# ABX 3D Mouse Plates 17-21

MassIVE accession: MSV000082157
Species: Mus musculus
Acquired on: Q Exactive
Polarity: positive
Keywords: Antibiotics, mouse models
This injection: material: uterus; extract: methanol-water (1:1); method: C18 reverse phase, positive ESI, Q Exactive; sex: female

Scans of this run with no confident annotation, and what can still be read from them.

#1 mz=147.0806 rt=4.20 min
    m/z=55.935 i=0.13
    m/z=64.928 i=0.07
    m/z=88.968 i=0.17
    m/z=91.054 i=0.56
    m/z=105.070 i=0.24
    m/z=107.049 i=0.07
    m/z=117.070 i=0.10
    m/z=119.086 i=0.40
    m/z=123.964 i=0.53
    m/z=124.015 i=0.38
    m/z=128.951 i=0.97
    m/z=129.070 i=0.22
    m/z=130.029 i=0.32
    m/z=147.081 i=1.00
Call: Ion formula C10H11O+; adduct and structure open.

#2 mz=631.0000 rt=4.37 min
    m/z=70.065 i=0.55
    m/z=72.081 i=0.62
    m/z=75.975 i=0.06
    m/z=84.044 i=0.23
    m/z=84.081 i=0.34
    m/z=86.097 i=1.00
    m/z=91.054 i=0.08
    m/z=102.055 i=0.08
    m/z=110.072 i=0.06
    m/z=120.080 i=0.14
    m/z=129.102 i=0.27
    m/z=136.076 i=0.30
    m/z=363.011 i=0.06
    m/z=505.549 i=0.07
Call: By mass alone: 136.076 C8H10NO+, 129.102 C6H13N2O+, 120.080 C8H10N+, 102.055 C4H8NO2+, 91.054 C7H7+, 86.097 C5H12N+, 84.081 C5H10N+, 84.044 C4H6NO+, 72.081 C4H10N+, 70.065 C4H8N+. Ranked ion formulas (unconfirmed): C17H15N2O24+ (81% of fragment height). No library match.

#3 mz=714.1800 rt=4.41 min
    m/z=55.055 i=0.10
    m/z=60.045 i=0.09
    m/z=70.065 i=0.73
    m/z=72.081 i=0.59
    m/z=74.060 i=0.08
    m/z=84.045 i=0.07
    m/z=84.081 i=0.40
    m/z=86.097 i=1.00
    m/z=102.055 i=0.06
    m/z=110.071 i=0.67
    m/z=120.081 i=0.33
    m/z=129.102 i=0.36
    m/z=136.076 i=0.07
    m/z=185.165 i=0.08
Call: By mass alone: 136.076 C8H10NO+, 129.102 C6H13N2O+, 120.081 C8H10N+, 110.071 C5H8N3+, 102.055 C4H8NO2+, 86.097 C5H12N+, 84.081 C5H10N+, 84.045 C4H6NO+, 74.060 C3H8NO+, 72.081 C4H10N+, 70.065 C4H8N+, 60.045 C2H6NO+, 55.055 C4H7+. No formula scored well. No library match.

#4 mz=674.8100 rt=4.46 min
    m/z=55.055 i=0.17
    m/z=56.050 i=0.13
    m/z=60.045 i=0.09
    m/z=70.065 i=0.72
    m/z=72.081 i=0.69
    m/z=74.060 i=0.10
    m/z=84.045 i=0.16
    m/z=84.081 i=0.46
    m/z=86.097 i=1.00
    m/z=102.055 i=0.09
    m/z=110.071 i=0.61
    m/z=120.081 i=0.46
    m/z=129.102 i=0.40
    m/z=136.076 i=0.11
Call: By mass alone: 136.076 C8H10NO+, 129.102 C6H13N2O+, 120.081 C8H10N+, 110.071 C5H8N3+, 102.055 C4H8NO2+, 86.097 C5H12N+, 84.081 C5H10N+, 84.045 C4H6NO+, 74.060 C3H8NO+, 72.081 C4H10N+, 70.065 C4H8N+, 60.045 C2H6NO+, 56.050 C3H6N+, 55.055 C4H7+. No formula scored well. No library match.

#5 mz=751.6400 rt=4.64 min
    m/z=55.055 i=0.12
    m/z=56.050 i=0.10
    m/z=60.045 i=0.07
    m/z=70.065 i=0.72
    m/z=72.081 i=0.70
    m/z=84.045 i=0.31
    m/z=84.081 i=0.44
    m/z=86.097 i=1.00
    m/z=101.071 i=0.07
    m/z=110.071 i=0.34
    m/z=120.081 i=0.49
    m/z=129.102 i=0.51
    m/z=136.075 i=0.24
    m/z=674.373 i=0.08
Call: By mass alone: 136.075 C8H10NO+, 129.102 C6H13N2O+, 120.081 C8H10N+, 110.071 C5H8N3+, 101.071 C4H9N2O+, 86.097 C5H12N+, 84.081 C5H10N+, 84.045 C4H6NO+, 72.081 C4H10N+, 70.065 C4H8N+, 60.045 C2H6NO+, 56.050 C3H6N+, 55.055 C4H7+. No formula scored well. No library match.

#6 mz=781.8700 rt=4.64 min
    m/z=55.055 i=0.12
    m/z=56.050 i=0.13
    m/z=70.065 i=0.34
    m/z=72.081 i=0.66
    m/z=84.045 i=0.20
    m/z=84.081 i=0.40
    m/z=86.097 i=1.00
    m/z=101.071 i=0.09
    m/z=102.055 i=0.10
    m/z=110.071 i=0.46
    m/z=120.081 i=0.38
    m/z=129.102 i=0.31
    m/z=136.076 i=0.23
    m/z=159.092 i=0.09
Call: By mass alone: 159.092 C10H11N2+, 136.076 C8H10NO+, 129.102 C6H13N2O+, 120.081 C8H10N+, 110.071 C5H8N3+, 102.055 C4H8NO2+, 101.071 C4H9N2O+, 86.097 C5H12N+, 84.081 C5H10N+, 84.045 C4H6NO+, 72.081 C4H10N+, 70.065 C4H8N+, 56.050 C3H6N+, 55.055 C4H7+. No formula scored well. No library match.

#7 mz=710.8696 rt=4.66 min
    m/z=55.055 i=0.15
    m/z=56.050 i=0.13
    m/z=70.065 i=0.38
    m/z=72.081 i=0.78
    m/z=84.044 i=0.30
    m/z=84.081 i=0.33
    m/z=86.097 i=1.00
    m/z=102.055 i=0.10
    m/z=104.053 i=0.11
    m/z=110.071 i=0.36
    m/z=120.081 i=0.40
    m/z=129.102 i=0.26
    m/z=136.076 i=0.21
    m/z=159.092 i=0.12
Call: By mass alone: 159.092 C10H11N2+, 136.076 C8H10NO+, 129.102 C6H13N2O+, 120.081 C8H10N+, 110.071 C5H8N3+, 102.055 C4H8NO2+, 86.097 C5H12N+, 84.081 C5H10N+, 84.044 C4H6NO+, 72.081 C4H10N+, 70.065 C4H8N+, 56.050 C3H6N+, 55.055 C4H7+. No formula scored well. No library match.

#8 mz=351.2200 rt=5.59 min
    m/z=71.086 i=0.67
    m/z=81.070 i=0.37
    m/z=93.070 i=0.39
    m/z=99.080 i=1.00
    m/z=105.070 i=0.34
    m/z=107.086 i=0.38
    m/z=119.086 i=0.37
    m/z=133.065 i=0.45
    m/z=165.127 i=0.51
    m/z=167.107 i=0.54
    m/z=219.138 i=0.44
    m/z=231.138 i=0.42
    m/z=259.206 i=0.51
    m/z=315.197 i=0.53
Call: By mass alone: 165.127 C11H17O+, 119.086 C9H11+, 107.086 C8H11+, 105.070 C8H9+, 99.080 C6H11O+, 93.070 C7H9+, 81.070 C6H9+, 71.086 C5H11+. Ranked ion formulas (unconfirmed): C17H35O5S+ (72% of fragment height); C19H32N2O2P+ (96% of fragment height). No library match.

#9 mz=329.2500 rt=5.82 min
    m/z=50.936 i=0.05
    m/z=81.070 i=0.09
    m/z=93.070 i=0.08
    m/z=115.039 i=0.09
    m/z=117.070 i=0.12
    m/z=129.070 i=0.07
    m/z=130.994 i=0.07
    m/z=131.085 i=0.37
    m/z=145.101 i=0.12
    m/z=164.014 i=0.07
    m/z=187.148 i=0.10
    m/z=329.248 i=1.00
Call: By mass alone: 129.070 C10H9+, 117.070 C9H9+, 115.039 C5H7O3+, 93.070 C7H9+, 81.070 C6H9+. No formula scored well. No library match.

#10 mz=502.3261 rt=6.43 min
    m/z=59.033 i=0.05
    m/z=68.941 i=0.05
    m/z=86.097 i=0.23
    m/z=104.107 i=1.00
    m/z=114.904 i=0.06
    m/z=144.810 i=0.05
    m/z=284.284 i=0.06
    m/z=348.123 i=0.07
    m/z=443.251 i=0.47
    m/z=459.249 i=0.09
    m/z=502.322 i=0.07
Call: Likely the lipid LPC O-16:1 (C24H50NO6P, [M+Na]+). Another ion of the same compound would help confirm this.
Peaks:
502.322: C24H50NNaO6P+ (precursor)
104.107: C5H14NO+
86.097: C5H12N+

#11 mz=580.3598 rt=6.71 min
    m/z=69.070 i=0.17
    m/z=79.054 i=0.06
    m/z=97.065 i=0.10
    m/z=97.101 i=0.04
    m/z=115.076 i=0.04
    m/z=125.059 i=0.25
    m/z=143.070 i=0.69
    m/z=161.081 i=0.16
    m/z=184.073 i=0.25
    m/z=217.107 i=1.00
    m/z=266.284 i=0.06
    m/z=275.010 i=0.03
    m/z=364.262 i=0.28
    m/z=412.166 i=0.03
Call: Ion formula probably C28H55NO9P+.
Peaks:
364.262: C18H39NO4P+
266.284: C18H36N+
217.107: C10H17O5+
184.073: C5H15NO4P+
161.081: C7H13O4+
143.070: C7H11O3+
125.059: C7H9O2+
115.076: C6H11O2+
97.101: C7H13+
97.065: C6H9O+
79.054: C6H7+
69.070: C5H9+

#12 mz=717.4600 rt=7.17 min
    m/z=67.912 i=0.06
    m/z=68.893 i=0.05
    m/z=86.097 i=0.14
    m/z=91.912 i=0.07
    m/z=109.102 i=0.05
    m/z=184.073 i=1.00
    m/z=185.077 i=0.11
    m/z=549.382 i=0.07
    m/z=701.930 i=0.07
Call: By mass alone: 109.102 C8H13+, 86.097 C5H12N+. Ranked ion formulas (unconfirmed): C40H66N2O7P+ (69% of fragment height). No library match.

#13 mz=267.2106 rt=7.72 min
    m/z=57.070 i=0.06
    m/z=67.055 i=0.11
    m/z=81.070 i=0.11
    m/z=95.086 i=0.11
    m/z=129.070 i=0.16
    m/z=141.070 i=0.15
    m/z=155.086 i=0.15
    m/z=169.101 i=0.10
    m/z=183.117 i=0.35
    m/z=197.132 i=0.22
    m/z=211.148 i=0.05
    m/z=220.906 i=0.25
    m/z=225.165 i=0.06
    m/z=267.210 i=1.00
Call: Ion formula probably C20H27+.
Peaks:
267.210: C20H27+ (precursor)
211.148: C16H19+ (C4H8 lost)
197.132: C15H17+ (C5H10 lost)
183.117: C14H15+ (C6H12 lost)
169.101: C13H13+ (C7H14 lost)
155.086: C12H11+
141.070: C11H9+
129.070: C10H9+
95.086: C7H11+
81.070: C6H9+
67.055: C5H7+
57.070: C4H9+

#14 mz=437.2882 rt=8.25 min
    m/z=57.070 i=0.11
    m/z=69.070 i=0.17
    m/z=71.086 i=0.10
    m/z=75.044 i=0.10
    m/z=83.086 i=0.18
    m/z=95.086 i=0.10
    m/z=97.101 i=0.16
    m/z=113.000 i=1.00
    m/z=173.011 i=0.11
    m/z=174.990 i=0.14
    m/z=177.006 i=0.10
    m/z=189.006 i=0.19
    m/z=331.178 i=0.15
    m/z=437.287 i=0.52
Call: By mass alone: 97.101 C7H13+, 95.086 C7H11+, 83.086 C6H11+, 75.044 C3H7O2+, 71.086 C5H11+, 69.070 C5H9+, 57.070 C4H9+. No formula scored well. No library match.

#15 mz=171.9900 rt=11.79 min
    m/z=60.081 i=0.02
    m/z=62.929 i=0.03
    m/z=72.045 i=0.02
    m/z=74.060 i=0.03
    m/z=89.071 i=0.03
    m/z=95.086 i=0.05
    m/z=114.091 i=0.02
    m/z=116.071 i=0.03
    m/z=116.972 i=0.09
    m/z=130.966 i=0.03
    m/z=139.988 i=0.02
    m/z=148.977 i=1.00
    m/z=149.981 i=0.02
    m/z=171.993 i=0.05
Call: Likely inorganic or metal-containing ion.
